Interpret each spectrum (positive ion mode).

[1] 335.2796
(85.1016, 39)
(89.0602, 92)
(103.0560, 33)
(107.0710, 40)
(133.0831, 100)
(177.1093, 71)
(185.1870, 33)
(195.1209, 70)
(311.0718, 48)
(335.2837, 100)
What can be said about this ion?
By mass alone: 89.0602 C4H9O2+, 85.1016 C6H13+. Formula: undetermined. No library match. Eluted at 7.0 min.

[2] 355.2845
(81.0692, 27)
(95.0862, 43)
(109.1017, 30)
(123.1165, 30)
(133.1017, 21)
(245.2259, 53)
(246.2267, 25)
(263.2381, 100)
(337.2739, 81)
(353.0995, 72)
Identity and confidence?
Composition C21H39O4+; not identified further. Likely class: Fatty Acyls. Estimated probability 1.00. Eluted at 7.3 min.
Fragment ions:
337.2739 C21H37O3+
245.2259 C18H29+
133.1017 C10H13+
123.1165 C9H15+
109.1017 C8H13+
95.0862 C7H11+
81.0692 C6H9+

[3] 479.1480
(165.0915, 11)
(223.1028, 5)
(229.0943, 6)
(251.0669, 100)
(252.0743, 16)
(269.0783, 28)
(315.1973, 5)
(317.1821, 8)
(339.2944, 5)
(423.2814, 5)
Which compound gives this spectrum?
Tentative composition C28H24NaO6+. This scan alone may not settle the call. Estimated probability 0.86. Eluted at 7.2 min.
Fragment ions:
269.0783 C14H14NaO4+
252.0743 C14H13NaO3+•
251.0669 C14H12NaO3+
165.0915 C10H13O2+

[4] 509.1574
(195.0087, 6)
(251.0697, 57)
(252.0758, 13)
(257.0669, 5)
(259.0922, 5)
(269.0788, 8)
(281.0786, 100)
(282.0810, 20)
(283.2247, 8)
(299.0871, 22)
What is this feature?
Ion C29H26NaO7+, likely [M+Na]+ of C29H26O7; structure open. This scan alone may not settle the call. Estimated probability 0.86. Eluted at 7.1 min.
Fragment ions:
281.0786 C15H14NaO4+
269.0788 C14H14NaO4+
251.0697 C16H11O3+

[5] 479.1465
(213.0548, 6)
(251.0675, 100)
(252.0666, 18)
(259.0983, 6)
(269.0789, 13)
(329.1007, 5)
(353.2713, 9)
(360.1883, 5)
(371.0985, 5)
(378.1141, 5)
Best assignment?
Tentative composition C28H24NaO6+. Estimated probability 0.63. Eluted at 7.1 min.
Fragment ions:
329.1007 C18H17O6+
269.0789 C14H14NaO4+
251.0675 C14H12NaO3+
213.0548 C13H9O3+

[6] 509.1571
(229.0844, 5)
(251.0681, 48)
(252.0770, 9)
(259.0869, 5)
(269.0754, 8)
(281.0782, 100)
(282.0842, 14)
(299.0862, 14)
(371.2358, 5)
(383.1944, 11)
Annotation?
Ion C29H26NaO7+, likely [M+Na]+ of C29H26O7; structure open. This scan alone may not settle the call. Estimated probability 0.86. Eluted at 7.0 min.
Fragment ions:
281.0782 C15H14NaO4+
251.0681 C14H12NaO3+

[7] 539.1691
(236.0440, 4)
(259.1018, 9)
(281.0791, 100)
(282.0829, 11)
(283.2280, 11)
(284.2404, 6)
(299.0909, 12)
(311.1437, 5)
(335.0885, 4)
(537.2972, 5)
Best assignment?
Tentative composition C30H28NaO8+. Estimated probability 0.70. Eluted at 7.2 min.
Fragment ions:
335.0885 C18H16NaO5+
311.1437 C23H19O+
299.0909 C17H15O5+

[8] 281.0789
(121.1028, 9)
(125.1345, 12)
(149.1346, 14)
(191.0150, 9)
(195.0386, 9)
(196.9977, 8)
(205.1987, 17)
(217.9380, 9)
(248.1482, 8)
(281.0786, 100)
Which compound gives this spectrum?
Tentative composition C15H14NaO4+. This scan alone may not settle the call. Eluted at 7.0 min.

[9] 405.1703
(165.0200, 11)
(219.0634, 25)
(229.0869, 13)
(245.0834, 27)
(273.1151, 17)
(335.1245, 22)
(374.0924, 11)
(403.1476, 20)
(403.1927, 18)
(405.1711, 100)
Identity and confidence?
Tentative composition C25H25O5+. Another ion of the same compound would help confirm this. Eluted at 7.2 min.

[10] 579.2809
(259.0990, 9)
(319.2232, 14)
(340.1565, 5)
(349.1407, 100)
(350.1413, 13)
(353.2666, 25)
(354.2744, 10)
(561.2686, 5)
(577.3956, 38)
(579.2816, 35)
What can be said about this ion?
Tentative composition C25H48NaO11S+. This scan alone may not settle the call. Some main peaks are unassigned, so the spectrum may be mixed. Eluted at 7.2 min.

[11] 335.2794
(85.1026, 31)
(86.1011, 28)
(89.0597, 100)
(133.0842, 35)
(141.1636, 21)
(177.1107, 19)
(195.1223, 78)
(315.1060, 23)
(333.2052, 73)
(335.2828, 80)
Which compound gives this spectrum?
By mass alone: 141.1636 C10H21+, 89.0597 C4H9O2+. Formula: undetermined. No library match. Eluted at 7.0 min.

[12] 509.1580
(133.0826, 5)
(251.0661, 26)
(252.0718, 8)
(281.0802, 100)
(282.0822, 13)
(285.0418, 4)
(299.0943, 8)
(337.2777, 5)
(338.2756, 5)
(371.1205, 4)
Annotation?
Tentative composition C29H26NaO7+. This scan alone may not settle the call. Estimated probability 0.72. Eluted at 7.0 min.
Fragment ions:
281.0802 C17H13O4+

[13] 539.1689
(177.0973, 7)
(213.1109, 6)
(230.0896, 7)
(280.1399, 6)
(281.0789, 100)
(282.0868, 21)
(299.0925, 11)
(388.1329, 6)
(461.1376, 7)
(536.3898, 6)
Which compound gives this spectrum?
Tentative composition C30H28NaO8+. Estimated probability 0.82. Eluted at 7.2 min.
Fragment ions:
461.1376 C30H21O5+
282.0868 C15H15NaO4+•
281.0789 C15H14NaO4+
213.1109 C11H17O4+

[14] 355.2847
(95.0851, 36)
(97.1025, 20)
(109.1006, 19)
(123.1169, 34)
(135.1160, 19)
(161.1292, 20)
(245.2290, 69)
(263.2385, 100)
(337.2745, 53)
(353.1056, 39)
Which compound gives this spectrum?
Composition C21H39O4+; not identified further. This scan alone may not settle the call. Eluted at 7.3 min.

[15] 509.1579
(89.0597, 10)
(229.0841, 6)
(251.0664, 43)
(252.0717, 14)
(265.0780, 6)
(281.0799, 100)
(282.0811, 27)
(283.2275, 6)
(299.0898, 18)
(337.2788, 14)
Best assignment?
Ion C29H26NaO7+, likely [M+Na]+ of C29H26O7; structure open. This scan alone may not settle the call. Estimated probability 0.85. Eluted at 7.1 min.
Fragment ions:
281.0799 C17H13O4+
251.0664 C14H12NaO3+
229.0841 C12H14NaO3+

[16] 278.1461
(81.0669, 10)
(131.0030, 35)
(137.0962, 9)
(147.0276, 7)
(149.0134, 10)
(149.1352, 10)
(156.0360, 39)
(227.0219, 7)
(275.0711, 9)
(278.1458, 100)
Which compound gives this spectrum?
By mass alone: 137.0962 C9H13O+. Formula: undetermined. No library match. Eluted at 7.3 min.

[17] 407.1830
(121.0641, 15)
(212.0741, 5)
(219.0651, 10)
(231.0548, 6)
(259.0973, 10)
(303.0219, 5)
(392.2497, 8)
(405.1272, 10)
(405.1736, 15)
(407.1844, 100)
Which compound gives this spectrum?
Formula: undetermined. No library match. Eluted at 7.2 min.

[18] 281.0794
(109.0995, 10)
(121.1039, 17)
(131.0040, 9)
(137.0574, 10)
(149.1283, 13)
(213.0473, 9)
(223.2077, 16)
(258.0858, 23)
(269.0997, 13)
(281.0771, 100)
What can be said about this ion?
Tentative composition C15H14NaO4+. This scan alone may not settle the call. Eluted at 7.0 min.

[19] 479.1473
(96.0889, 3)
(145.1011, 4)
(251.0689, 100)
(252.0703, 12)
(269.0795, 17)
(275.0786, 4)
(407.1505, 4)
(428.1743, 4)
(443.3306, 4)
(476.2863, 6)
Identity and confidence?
Composition C28H24NaO6+; not identified further. This scan alone may not settle the call. Estimated probability 0.96. Eluted at 7.0 min.
Fragment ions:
269.0795 C16H13O4+
251.0689 C16H11O3+

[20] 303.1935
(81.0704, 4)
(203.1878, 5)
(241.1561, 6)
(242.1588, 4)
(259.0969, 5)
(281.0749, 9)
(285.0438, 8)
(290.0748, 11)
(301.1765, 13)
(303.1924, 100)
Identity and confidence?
Tentative composition C17H28NaO3+. This scan alone may not settle the call. Eluted at 7.3 min.

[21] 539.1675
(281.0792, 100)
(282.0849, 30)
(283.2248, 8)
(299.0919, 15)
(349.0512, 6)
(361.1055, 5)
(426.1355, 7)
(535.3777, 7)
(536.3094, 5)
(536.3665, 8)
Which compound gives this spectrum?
Tentative composition C30H28NaO8+. Estimated probability 0.89. Eluted at 7.2 min.
Fragment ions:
299.0919 C17H15O5+

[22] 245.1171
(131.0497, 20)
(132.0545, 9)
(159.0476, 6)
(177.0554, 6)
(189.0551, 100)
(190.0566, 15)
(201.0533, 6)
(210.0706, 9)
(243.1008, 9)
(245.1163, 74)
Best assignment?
[M+H]+ of C15H16O3; best candidate, uncertain: Osthole, COc1ccc2ccc(=O)oc2c1CC=C(C)C. Likely class: Coumarins and derivatives. Estimated probability 0.57. Eluted at 7.2 min.
Fragment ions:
245.1163 C15H17O3+ (precursor)
189.0551 C11H9O3+
131.0497 C9H7O+
Possible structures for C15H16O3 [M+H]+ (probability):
Osthole, COc1ccc2ccc(=O)oc2c1CC=C(C)C 0.57
7-methoxy-8-pent-2-enylchromen-2-one, CCC=CCc1c(OC)ccc2ccc(=O)oc12 0.04
7-methoxy-8-(3-methylbut-3-enyl)chromen-2-one, C=C(C)CCc1c(OC)ccc2ccc(=O)oc12 0.04
something else 0.35

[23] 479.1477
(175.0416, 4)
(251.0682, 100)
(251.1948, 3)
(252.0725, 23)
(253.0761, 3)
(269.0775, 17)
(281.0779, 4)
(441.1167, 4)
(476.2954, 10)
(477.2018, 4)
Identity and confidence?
Tentative composition C28H24NaO6+. This scan alone may not settle the call. Estimated probability 0.90. Eluted at 7.0 min.
Fragment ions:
281.0779 C15H14NaO4+
269.0775 C14H14NaO4+
251.0682 C14H12NaO3+

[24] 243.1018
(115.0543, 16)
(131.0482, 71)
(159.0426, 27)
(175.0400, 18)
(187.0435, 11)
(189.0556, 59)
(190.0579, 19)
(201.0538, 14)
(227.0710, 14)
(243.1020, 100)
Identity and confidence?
Ion C15H15O3+, likely [M+H]+ of C15H14O3; structure open. Eluted at 7.1 min.

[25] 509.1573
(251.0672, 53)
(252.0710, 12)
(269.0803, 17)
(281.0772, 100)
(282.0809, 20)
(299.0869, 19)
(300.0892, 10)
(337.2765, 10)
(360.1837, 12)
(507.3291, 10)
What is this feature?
Ion C29H26NaO7+, likely [M+Na]+ of C29H26O7; structure open. This scan alone may not settle the call. Estimated probability 0.86. Eluted at 7.1 min.
Fragment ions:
281.0772 C15H14NaO4+
269.0803 C16H13O4+
251.0672 C14H12NaO3+

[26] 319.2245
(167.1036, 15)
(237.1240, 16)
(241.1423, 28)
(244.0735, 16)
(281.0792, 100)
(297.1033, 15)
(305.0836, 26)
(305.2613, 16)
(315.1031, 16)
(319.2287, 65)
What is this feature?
Formula: undetermined. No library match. Eluted at 7.2 min.

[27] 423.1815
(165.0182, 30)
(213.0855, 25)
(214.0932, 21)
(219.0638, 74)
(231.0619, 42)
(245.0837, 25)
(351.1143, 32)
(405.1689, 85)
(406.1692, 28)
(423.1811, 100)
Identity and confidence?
Composition C25H27O6+; not identified further. This scan alone may not settle the call. Eluted at 7.2 min.

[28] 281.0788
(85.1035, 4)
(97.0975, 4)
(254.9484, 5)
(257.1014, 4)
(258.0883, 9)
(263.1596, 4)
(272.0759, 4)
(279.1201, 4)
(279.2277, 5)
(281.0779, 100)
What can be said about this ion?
Tentative composition C15H14NaO4+. This scan alone may not settle the call. Eluted at 7.1 min.

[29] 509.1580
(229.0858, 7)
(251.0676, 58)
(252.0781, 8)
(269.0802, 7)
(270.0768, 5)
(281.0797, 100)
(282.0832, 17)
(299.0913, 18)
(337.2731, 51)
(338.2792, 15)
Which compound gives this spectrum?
Ion C29H26NaO7+, likely [M+Na]+ of C29H26O7; structure open. This scan alone may not settle the call. Estimated probability 0.72. Eluted at 7.0 min.
Fragment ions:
299.0913 C17H15O5+
281.0797 C17H13O4+
269.0802 C16H13O4+
251.0676 C14H12NaO3+
229.0858 C14H13O3+

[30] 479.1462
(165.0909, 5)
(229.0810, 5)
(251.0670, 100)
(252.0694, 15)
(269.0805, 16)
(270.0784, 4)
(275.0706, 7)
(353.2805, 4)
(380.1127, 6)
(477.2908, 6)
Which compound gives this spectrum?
Tentative composition C28H24NaO6+. This scan alone may not settle the call. Estimated probability 0.90. Eluted at 7.1 min.
Fragment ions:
275.0706 C18H11O3+
269.0805 C16H13O4+
251.0670 C14H12NaO3+
165.0909 C10H13O2+

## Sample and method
Organism: Citrus sinensis
Mass spectrometer: maXis 4G
Preparation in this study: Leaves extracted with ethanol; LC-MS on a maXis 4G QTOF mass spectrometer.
Extract: ethanol
Material: leaf
Method: maXis 4G LC-MS
Title: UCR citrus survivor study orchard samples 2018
